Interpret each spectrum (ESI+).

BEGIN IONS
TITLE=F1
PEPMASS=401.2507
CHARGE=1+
60.0558 13
70.0651 91 C4H8N+
84.0807 10 C5H10N+
86.0599 6 C4H8NO+
86.0963 95 C5H12N+
92.9527 6
96.1318 6
112.0868 8 C5H10N3+
116.0704 13 C5H10NO2+
119.0810 6 C4H11N2O2+
127.0864 25 C6H11N2O+
155.0813 24 C7H11N2O2+
156.1120 13
158.0924 16 C6H12N3O2+
175.1191 24 C6H15N4O2+
330.9780 7
401.2489 100 C17H33N6O5+ precursor
END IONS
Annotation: Ion formula probably C17H33N6O5+. Retention time: 195 s.

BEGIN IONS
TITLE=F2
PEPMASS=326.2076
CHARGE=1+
70.0651 100 C4H8N+
86.0964 17 C5H12N+
91.0692 4
98.0601 4 C5H8NO+
116.0705 14 C5H10NO2+
183.1491 16 C10H19N2O+
211.1437 24 C11H19N2O2+
213.1230 36 C10H17N2O3+
326.2075 8 C16H28N3O4+ precursor
END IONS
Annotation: [M+H]+ of C16H27N3O4; a weak lead is Ile-Pro-Pro, CCC(C)C(N)C(=O)N1CCCC1C(=O)N1CCCC1C(=O)O or something close to it. Class: Polypeptides. Retention time: 196 s.
Ranked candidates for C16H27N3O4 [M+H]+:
  Ile-Pro-Pro, CCC(C)C(N)C(=O)N1CCCC1C(=O)N1CCCC1C(=O)O: 57%
  Leu-Pro-Pro, CC(C)CC(N)C(=O)N1CCCC1C(=O)N1CCCC1C(=O)O: 13%
  something else: 30%

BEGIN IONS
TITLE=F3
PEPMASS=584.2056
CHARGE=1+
70.0652 16 C4H8N+
71.0603 16 C3H7N2+
77.0054 11 C2H5OS+
84.0442 14 C4H6NO+
85.0396 8 C3H5N2O+
97.0284 41 C5H5O2+
102.0372 8 C4H8NS+
118.0321 38 C4H8NOS+
130.0321 13 C5H8NOS+
130.0500 10 C5H8NO3+
131.0449 20 C4H7N2O3+
142.0862 8 C7H12NO2+
147.0586 68 C5H11N2OS+
149.0745 31 C5H13N2OS+
153.0656 5 C7H9N2O2+
155.0815 8 C7H11N2O2+
177.0330 34
185.0377 19
205.0461 8
209.0050 5
231.0434 43
288.0640 7
325.0992 100
436.1303 9
437.1516 11
454.1430 34 C15H28N5O7S2+
566.1930 10 C21H36N5O9S2+
584.2017 8 C21H38N5O10S2+ precursor
END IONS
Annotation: C21H38N5O10S2+; most likely C21H37N5O10S2 as [M+H]+. No structure assigned. A better scan would help confirm this. Retention time: 196 s.
Ranked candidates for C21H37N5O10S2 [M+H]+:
  CC(C)(CO)C(O)C(=O)NCCC(=O)NCCSSCC(NC(=O)CCC(N)C(=O)O)C(=O)NCC(=O)O (in silico): 16%
  something else: 84%

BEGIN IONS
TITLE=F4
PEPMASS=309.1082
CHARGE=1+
120.0443 77 C7H6NO+
121.0284 17 C7H5O2+
130.0499 3
162.0548 100 C9H8NO2+ (*C(=O)c1ccc(NC(C)=O)cc1)
180.0652 3
END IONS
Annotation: Likely 2-[(4-acetamidobenzoyl)amino]pentanedioic acid, CC(=O)Nc1ccc(C(=O)NC(CCC(=O)O)C(=O)O)cc1 (C14H16N2O6, [M+H]+). Retention time: 197 s.
Ranked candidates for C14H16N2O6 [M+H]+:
  2-[(4-acetamidobenzoyl)amino]pentanedioic acid, CC(=O)Nc1ccc(C(=O)NC(CCC(=O)O)C(=O)O)cc1: 75%
  something else: 25%

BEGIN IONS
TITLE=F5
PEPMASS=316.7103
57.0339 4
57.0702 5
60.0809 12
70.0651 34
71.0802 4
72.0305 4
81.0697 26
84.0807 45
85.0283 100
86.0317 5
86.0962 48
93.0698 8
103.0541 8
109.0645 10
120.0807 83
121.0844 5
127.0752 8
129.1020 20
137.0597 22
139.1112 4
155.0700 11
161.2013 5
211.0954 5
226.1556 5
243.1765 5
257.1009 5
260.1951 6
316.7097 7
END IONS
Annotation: Fragments with one fitting formula: 109.0645 C7H9O+, 103.0541 C8H7+, 93.0698 C7H9+, 86.0962 C5H12N+, 85.0283 C4H5O2+, 84.0807 C5H10N+, 81.0697 C6H9+, 70.0651 C4H8N+, 60.0809 C3H10N+. Often a marker: 86.0962 (leucine or isoleucine immonium), 85.0283 (the acylcarnitine marker), 84.0807 (lysine or pipecolate immonium); isomers are possible. No formula scored well. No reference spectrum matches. Retention time: 199 s.

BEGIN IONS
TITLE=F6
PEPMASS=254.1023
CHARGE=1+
69.9862 3
91.0545 12 C7H7+
119.0496 14 C8H7O+
136.0757 100 C8H10NO+
147.0442 3
162.0919 3
165.0548 6 C9H9O3+
182.0816 4 C9H12NO3+
208.0967 41 C11H14NO3+
239.1856 3
END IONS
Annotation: [M+H]+ of C12H15NO5; best candidate, uncertain: N-Lactoyl-tyrosine (N-Lac-Tyr), CC(O)C(=O)NC(Cc1ccc(O)cc1)C(=O)O. Retention time: 203 s.
Ranked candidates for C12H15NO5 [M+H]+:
  N-Lactoyl-tyrosine (N-Lac-Tyr), CC(O)C(=O)NC(Cc1ccc(O)cc1)C(=O)O: 64%
  something else: 36%

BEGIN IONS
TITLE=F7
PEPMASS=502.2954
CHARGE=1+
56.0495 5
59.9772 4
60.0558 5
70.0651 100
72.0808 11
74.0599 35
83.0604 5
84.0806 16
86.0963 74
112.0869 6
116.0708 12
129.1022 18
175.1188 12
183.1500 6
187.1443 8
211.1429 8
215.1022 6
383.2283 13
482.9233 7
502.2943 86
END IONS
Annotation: Fragments with one fitting formula: 129.1022 C6H13N2O+, 116.0708 C5H10NO2+, 112.0869 C5H10N3+, 86.0963 C5H12N+, 84.0806 C5H10N+, 74.0599 C3H8NO+, 72.0808 C4H10N+, 70.0651 C4H8N+. Often a marker: 86.0963 (leucine or isoleucine immonium), 84.0806 (lysine or pipecolate immonium), 70.0651 (proline immonium); isomers are possible. No formula scored well. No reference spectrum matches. Retention time: 204 s.

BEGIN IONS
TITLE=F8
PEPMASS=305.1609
69.0699 9 C5H9+
70.0651 6 C4H8N+
81.0699 4 C6H9+
84.0806 5 C5H10N+
97.0049 58
99.0805 6 C6H11O+
111.0205 56
134.0712 21 C7H8N3+
146.0714 9 C8H8N3+
194.2184 4
195.0784 22 C12H9N3+•
200.1179 100 C12H14N3+
202.1336 12 C12H16N3+
209.0940 12 C13H11N3+•
217.1444 17 C12H17N4+
218.1282 20 C12H16N3O+
263.1507 8 C13H19N4O2+
287.1498 8 C15H19N4O2+
305.1605 88 C15H21N4O3+ precursor
END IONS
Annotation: Ion formula probably C15H21N4O3+. This ion alone may not settle the call. Retention time: 204 s.

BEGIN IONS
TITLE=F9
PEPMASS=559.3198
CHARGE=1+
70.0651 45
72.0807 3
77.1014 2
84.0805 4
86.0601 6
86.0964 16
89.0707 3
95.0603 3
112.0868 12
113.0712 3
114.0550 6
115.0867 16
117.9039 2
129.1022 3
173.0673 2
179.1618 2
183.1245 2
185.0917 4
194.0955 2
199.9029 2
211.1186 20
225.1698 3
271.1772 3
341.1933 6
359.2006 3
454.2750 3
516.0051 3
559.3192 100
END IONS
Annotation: Fragments with one fitting formula: 129.1022 C6H13N2O+, 115.0867 C5H11N2O+, 114.0550 C5H8NO2+, 113.0712 C5H9N2O+, 112.0868 C5H10N3+, 95.0603 C5H7N2+, 89.0707 C3H9N2O+, 86.0964 C5H12N+, 86.0601 C4H8NO+, 84.0805 C5H10N+, 72.0807 C4H10N+, 70.0651 C4H8N+. Often a marker: 86.0964 (leucine or isoleucine immonium), 70.0651 (proline immonium); isomers are possible. No formula scored well. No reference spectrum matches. Retention time: 205 s.

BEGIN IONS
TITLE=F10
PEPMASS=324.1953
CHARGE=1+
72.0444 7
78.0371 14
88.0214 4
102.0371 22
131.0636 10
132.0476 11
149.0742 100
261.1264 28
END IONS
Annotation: Fragments with one fitting formula: 72.0444 C3H6NO+. Tentative formulas, best first: C13H30N3O4S+ (score 0.25, explains 85%). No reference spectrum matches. Retention time: 209 s.

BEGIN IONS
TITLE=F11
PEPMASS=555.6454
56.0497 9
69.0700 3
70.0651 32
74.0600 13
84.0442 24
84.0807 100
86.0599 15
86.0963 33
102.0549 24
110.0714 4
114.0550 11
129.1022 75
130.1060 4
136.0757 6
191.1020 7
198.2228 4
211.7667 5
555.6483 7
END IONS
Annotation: Fragments with one fitting formula: 136.0757 C8H10NO+, 129.1022 C6H13N2O+, 114.0550 C5H8NO2+, 102.0549 C4H8NO2+, 86.0963 C5H12N+, 86.0599 C4H8NO+, 84.0807 C5H10N+, 84.0442 C4H6NO+, 74.0600 C3H8NO+, 70.0651 C4H8N+, 56.0497 C3H6N+. Often a marker: 86.0963 (leucine or isoleucine immonium), 84.0807 (lysine or pipecolate immonium), 84.0442 (glutamate or glutamine fragment); isomers are possible. No formula scored well. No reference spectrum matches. Retention time: 210 s.

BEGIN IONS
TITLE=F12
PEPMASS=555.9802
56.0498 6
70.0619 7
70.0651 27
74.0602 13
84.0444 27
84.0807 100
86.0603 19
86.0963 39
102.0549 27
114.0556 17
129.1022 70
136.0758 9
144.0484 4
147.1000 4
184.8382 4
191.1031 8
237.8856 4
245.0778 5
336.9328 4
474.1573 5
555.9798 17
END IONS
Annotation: Fragments with one fitting formula: 136.0758 C8H10NO+, 129.1022 C6H13N2O+, 102.0549 C4H8NO2+, 86.0963 C5H12N+, 86.0603 C4H8NO+, 84.0807 C5H10N+, 84.0444 C4H6NO+, 74.0602 C3H8NO+, 70.0651 C4H8N+, 56.0498 C3H6N+. Often a marker: 86.0963 (leucine or isoleucine immonium), 84.0807 (lysine or pipecolate immonium), 84.0444 (glutamate or glutamine fragment); isomers are possible. No formula scored well. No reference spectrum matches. Retention time: 210 s.

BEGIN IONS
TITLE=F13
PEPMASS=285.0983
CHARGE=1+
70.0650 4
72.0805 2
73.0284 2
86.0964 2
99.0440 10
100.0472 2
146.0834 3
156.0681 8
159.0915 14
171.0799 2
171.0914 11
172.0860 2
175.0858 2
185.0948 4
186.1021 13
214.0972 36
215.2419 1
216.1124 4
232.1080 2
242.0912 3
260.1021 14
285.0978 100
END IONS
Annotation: Fragments with one fitting formula: 171.0914 C11H11N2+, 159.0915 C10H11N2+, 99.0440 C5H7O2+, 86.0964 C5H12N+, 70.0650 C4H8N+. Often a marker: 159.0915 (tryptophan immonium); isomers are possible. No formula scored well. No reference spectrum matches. Retention time: 213 s.

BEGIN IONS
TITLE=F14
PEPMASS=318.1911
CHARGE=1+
55.0545 7 C4H7+
57.0337 4
60.0809 18 C3H10N+
69.0699 5 C5H9+
83.0854 27 C6H11+
85.0283 100 C4H5O2+
93.0696 4
111.0803 13 C7H11O+
129.0908 6 C7H13O2+
139.0751 13 C8H11O2+
144.1020 5 C7H14NO2+
157.0858 28 C8H13O3+
175.0961 21 C8H15O4+
259.1175 9 C12H19O6+
318.1906 85 C15H28NO6+ precursor
END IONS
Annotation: A weak lead: CAR 8:1;O2, C15H27NO6, [M+H]+. Retention time: 213 s.

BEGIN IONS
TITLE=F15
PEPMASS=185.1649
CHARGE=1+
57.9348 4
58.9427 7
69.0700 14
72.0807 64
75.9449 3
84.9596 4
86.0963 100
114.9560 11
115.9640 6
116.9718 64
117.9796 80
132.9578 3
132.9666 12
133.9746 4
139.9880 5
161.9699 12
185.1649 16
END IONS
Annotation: Composition C10H21N2O+; not identified further. Retention time: 216 s.

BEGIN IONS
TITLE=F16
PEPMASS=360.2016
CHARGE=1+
60.0809 23 C3H10N+
67.0542 15 C5H7+
68.0456 6
69.0700 7 C5H9+
70.0653 7 C4H8N+
72.0806 13 C4H10N+
79.0541 10 C6H7+
84.0442 7 C4H6NO+
85.0283 79 C4H5O2+
86.0962 21 C5H12N+
93.0699 14 C7H9+
95.0490 15 C6H7O+
97.0647 60 C6H9O+
109.1012 100 C8H13+
111.0806 9 C7H11O+
121.0650 17 C8H9O+
135.0807 9 C9H11O+
139.0752 69 C8H11O2+
144.1011 14 C7H14NO2+
145.0490 10 C6H9O4+
157.0854 9 C8H13O3+
163.0750 6 C10H11O2+
239.0911 18
265.1076 20 C14H17O5+
281.1263 6
316.2115 50 C16H30NO5+
360.2013 97 C17H30NO7+ precursor
END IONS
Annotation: A weak lead: CAR 10:2;O3, C17H29NO7, [M+H]+. Retention time: 217 s.

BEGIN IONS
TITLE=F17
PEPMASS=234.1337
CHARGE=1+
72.0444 10 C3H6NO+
78.9669 4
88.0392 11 C3H6NO2+
94.0181 4
103.0755 5 C5H11O2+
104.0706 100 C4H10NO2+
124.0759 6 C7H10NO+
142.0862 5 C7H12NO2+
184.0983 6
198.1121 5 C10H16NO3+
202.1075 12 C9H16NO4+
216.1221 5 C10H18NO4+
234.1327 20 C10H20NO5+ precursor
END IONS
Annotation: [M+H]+ of C10H19NO5; best candidate, uncertain: Methyl pantothenate, COC(=O)CCNC(=O)C(O)C(C)(C)CO. Retention time: 217 s.
Ranked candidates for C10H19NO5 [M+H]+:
  Methyl pantothenate, COC(=O)CCNC(=O)C(O)C(C)(C)CO: 62%
  something else: 38%

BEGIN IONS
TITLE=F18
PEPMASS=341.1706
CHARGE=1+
57.0335 5 C3H5O+
60.0809 14 C3H10N+
85.0283 50 C4H5O2+
118.0646 8 C8H8N+
124.8361 4
136.0757 100 C8H10NO+
144.1016 9 C7H14NO2+
162.0548 16 C9H8NO2+
180.0653 15 C9H10NO3+
238.1068 8 C12H16NO4+
282.0967 25 C13H16NO6+
302.8366 6
341.1700 90 C16H25N2O6+ precursor
END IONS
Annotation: Ion formula probably C16H25N2O6+. Retention time: 220 s.

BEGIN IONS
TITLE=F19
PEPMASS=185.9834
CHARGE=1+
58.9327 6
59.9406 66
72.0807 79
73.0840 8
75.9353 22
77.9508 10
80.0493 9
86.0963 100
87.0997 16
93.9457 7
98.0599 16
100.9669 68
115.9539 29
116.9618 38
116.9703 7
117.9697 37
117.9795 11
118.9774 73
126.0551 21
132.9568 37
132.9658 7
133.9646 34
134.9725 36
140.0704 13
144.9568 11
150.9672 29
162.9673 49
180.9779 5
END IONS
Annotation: Reads as inorganic or metal-containing ion. Retention time: 220 s.

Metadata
Sample origin: Mus musculus
MS platform: Q Exactive
Study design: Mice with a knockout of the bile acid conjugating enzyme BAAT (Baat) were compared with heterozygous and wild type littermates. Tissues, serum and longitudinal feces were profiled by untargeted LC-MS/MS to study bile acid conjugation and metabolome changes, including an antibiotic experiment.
Sample metadata: material: liver; extract: 70% methanol; genotype: Baat knockout
Study: BAAT knockout mouse metabolome
Keywords: Mouse, bile acid, BAAT
Accession: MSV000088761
